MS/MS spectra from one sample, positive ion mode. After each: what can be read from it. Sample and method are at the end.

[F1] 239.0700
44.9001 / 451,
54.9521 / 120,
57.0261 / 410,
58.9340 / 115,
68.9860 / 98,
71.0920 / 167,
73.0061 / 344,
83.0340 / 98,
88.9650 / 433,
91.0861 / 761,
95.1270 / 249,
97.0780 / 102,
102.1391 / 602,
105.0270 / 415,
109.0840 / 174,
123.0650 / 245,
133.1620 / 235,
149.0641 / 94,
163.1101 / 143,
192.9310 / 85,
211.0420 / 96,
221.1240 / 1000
Formula: undetermined. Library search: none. Eluted at 48.7 min.

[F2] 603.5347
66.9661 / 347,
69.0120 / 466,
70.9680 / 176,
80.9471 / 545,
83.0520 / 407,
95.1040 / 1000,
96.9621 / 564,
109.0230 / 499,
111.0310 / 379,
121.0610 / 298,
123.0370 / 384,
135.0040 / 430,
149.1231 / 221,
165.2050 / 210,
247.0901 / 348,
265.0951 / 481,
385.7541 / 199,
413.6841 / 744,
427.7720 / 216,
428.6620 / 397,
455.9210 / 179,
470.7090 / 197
Tentative composition C39H71O4+. This scan alone may not settle the call. Eluted at 48.9 min.

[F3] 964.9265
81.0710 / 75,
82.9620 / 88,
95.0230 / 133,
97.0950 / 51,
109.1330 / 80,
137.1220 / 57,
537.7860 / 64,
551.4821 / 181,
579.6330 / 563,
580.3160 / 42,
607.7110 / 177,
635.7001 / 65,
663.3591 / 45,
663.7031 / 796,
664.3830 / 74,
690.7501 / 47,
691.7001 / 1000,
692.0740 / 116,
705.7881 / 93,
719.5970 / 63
Tentative composition C61H122NO6+. Eluted at 48.6 min.

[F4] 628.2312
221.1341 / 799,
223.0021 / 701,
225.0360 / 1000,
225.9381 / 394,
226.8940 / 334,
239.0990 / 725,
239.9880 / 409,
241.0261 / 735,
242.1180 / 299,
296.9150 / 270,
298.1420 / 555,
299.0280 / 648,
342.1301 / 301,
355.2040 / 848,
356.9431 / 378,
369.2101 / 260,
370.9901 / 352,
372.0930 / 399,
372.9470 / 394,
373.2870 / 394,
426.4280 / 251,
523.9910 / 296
Formula: undetermined. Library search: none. Eluted at 48.5 min.

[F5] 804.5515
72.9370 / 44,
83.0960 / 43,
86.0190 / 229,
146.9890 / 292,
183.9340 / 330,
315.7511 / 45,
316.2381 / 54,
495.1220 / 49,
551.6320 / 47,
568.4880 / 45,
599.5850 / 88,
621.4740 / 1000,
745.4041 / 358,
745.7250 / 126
Ion C44H80NNaO8P+, likely [M+Na]+ of C44H80NO8P; structure open. Eluted at 48.9 min.

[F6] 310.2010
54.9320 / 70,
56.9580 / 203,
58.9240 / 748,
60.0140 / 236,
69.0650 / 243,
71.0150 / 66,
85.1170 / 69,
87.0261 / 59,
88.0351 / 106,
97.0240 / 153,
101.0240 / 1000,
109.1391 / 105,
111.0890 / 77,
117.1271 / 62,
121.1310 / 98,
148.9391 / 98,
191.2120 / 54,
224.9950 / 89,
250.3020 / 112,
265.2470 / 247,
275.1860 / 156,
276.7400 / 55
Tentative composition C17H28NO4+. Much of the strong signal is not assigned to this ion. Eluted at 48.5 min.

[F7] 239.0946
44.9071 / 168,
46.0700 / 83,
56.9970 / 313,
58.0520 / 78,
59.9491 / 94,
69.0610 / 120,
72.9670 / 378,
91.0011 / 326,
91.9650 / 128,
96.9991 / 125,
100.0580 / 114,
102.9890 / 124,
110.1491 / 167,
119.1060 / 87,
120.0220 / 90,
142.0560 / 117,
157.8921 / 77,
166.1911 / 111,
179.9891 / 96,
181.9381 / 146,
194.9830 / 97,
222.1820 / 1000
Formula: undetermined. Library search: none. Eluted at 48.5 min.

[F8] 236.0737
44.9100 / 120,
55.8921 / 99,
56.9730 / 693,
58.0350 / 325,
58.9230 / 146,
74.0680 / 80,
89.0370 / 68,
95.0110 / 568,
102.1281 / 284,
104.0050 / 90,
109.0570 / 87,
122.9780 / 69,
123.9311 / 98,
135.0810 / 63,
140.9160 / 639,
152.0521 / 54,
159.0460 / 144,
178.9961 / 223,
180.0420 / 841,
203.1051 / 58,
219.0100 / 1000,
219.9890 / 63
Formula: undetermined. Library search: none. Eluted at 48.8 min.

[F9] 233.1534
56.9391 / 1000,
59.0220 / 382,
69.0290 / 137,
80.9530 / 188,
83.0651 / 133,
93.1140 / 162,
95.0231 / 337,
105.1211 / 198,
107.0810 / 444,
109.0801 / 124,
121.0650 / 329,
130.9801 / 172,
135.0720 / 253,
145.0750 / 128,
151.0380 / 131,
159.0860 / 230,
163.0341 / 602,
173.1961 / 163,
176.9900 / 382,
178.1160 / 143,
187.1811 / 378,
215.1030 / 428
Formula: undetermined. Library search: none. Eluted at 48.9 min.

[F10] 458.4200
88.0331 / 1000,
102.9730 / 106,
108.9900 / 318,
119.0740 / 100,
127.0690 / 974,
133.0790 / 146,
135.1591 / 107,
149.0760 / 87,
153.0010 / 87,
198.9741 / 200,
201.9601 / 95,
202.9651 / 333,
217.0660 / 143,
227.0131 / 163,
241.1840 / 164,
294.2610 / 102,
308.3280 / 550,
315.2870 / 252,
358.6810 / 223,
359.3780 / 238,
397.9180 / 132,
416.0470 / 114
Tentative composition C27H56NO4+. Much of the strong signal is not assigned to this ion. Eluted at 48.5 min.

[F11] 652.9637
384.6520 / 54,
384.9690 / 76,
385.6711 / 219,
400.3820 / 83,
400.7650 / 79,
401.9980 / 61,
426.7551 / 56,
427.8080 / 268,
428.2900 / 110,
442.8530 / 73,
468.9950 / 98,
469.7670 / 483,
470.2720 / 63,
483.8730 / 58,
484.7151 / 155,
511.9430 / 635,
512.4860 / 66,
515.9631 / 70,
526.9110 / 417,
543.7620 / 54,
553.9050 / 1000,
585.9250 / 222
Reads as inorganic or metal-containing ion. Estimated probability 0.65. Eluted at 48.8 min.

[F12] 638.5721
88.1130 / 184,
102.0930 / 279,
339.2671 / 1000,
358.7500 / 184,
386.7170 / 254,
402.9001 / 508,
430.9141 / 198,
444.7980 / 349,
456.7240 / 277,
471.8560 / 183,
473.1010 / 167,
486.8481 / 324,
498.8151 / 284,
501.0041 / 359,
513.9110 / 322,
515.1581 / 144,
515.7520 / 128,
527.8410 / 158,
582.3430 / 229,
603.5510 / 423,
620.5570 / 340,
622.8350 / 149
Tentative composition C39H76NO5+. Much of the strong signal is not assigned to this ion. Eluted at 48.6 min.

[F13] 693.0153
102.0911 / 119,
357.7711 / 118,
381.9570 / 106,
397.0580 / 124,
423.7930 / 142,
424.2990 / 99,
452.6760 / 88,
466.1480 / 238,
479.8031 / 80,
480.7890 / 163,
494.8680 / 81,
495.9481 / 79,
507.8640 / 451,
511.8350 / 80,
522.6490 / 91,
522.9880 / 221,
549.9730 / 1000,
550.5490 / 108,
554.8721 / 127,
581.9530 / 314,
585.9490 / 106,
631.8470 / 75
Reads as inorganic or metal-containing ion. Estimated probability 0.65. Eluted at 48.8 min.

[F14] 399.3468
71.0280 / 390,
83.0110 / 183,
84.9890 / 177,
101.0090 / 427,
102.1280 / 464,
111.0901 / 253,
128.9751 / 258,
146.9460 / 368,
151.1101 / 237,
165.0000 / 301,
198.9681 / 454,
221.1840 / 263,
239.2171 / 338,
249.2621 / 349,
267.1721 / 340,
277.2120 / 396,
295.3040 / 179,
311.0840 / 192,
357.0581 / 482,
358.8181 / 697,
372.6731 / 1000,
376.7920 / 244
Tentative composition C24H47O4+. This scan alone may not settle the call. Much of the strong signal is not assigned to this ion. Eluted at 48.8 min.

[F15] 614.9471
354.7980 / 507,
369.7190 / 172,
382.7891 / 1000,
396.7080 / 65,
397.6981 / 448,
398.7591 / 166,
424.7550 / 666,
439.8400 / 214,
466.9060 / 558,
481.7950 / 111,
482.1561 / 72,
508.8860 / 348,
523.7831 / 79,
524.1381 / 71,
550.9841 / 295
Reads as inorganic or metal-containing ion. Estimated probability 0.65. Eluted at 48.8 min.

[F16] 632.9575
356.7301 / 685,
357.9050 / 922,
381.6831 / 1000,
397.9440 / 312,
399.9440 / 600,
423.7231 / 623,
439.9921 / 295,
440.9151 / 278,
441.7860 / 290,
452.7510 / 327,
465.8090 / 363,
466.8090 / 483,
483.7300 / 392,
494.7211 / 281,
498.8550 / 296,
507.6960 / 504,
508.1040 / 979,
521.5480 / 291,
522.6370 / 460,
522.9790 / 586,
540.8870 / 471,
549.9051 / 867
Reads as inorganic or metal-containing ion. Estimated probability 0.65. Eluted at 48.9 min.

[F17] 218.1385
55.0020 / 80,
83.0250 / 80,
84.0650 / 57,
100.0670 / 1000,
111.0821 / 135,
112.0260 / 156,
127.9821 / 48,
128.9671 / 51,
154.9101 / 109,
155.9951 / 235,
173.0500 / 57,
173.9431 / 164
Tentative composition C10H20NO4+. Much of the strong signal is not assigned to this ion. Eluted at 48.6 min.

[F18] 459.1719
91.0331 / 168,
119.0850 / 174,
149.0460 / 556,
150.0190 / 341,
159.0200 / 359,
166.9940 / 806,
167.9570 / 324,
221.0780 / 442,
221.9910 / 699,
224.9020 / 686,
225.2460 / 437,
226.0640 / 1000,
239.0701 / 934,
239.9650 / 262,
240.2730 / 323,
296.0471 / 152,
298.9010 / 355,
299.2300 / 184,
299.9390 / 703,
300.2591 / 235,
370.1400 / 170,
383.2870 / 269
Formula: undetermined. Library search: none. Eluted at 48.5 min.

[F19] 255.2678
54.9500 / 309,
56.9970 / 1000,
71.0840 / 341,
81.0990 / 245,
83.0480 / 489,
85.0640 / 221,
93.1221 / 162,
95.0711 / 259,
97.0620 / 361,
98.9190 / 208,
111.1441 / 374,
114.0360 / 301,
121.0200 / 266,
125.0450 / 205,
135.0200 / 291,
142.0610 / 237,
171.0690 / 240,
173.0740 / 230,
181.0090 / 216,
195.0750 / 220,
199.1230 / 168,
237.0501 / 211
Formula: undetermined. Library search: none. Eluted at 48.5 min.

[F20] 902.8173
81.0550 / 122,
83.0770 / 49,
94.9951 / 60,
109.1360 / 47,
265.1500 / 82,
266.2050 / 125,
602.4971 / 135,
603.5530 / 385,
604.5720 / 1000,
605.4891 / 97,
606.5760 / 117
Tentative composition C57H108NO6+. Eluted at 48.9 min.

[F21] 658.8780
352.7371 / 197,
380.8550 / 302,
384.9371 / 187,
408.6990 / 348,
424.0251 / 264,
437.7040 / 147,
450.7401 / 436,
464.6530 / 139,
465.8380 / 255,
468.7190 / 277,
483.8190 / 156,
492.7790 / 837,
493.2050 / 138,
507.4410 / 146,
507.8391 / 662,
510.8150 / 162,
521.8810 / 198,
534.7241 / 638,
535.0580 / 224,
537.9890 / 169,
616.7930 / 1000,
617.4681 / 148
Reads as inorganic or metal-containing ion. Estimated probability 0.65. Eluted at 48.7 min.

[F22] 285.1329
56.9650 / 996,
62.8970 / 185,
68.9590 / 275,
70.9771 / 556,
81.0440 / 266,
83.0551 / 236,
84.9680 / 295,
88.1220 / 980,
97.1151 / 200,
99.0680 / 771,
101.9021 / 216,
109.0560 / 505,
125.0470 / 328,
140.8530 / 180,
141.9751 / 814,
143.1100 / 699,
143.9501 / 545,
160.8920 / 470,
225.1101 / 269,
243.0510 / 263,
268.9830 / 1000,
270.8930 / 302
Mass differences fit C2H4O2 to 225.1101. Formula: undetermined. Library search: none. Eluted at 48.9 min.

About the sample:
Source: Homo sapiens
Acquired on: Orbitrap Eclipse
Preparation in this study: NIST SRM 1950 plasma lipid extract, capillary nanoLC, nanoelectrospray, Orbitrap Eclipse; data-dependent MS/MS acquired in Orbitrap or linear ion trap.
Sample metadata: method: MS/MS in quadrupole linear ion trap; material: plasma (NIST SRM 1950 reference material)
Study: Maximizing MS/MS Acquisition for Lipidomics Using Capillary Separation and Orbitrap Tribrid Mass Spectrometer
